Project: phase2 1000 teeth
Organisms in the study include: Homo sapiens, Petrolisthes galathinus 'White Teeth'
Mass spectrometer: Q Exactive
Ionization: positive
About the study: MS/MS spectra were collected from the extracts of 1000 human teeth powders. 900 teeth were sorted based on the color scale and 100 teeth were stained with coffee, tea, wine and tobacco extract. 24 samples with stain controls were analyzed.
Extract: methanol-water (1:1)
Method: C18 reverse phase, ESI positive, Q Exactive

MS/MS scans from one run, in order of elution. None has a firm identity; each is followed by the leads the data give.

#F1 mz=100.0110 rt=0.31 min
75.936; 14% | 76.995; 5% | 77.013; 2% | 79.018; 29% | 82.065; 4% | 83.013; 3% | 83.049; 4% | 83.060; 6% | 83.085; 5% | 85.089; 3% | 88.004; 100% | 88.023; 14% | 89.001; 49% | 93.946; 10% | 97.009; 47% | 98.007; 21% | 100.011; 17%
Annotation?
No confident match or formula.

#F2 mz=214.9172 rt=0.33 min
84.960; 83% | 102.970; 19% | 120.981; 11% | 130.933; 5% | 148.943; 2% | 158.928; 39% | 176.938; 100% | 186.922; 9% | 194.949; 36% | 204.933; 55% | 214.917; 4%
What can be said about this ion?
Reads as inorganic or metal-containing ion.

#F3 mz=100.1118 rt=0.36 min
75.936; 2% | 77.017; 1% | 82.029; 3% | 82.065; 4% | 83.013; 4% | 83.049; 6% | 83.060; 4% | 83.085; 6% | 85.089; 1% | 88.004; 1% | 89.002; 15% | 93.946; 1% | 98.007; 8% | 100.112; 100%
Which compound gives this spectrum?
Neutral losses: NH3 to 83.085. The ion is C6H14N+.

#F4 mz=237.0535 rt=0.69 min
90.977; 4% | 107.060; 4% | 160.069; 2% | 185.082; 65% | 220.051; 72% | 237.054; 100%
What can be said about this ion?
Tentative formulas, best first: C10H10ClN4O+, score 0.81. The first would be C10H9ClN4O as [M+H]+.

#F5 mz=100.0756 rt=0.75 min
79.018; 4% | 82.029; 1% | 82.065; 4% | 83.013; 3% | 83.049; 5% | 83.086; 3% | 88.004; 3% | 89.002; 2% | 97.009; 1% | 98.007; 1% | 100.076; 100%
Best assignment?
Neutral losses: NH3 to 83.049, H2O to 82.065. Ion C5H10NO+, likely [M+H]+ of C5H9NO; structure open.

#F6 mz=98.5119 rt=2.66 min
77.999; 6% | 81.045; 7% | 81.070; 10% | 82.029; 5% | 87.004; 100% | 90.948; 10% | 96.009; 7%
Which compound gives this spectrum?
No annotation.

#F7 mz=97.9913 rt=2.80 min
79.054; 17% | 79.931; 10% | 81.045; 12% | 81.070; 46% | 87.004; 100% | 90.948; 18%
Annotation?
No confident match or formula.

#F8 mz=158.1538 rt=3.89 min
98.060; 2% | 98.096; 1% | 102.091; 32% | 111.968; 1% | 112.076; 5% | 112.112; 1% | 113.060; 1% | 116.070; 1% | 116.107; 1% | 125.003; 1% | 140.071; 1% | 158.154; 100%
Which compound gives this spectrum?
Neutral losses: C4H8 to 102.091. Ion C9H20NO+, likely [M+H]+ of C9H19NO; structure open. A better scan would help confirm this.

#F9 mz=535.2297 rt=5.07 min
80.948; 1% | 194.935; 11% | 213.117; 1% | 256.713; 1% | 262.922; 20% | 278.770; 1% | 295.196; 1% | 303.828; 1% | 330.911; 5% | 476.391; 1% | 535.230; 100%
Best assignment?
The ion is C29H36NaO8+. A better scan would help confirm this.
